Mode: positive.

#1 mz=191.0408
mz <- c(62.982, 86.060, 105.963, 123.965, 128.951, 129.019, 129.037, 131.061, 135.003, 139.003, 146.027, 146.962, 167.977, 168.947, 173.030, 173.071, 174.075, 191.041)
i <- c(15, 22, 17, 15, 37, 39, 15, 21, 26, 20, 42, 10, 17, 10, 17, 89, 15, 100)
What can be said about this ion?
Likely inorganic or metal-containing ion. A better scan would help confirm this. Estimated probability 0.78. Retention time: 27 s.

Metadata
Species: Homo sapiens
Instrument: Q Exactive
Study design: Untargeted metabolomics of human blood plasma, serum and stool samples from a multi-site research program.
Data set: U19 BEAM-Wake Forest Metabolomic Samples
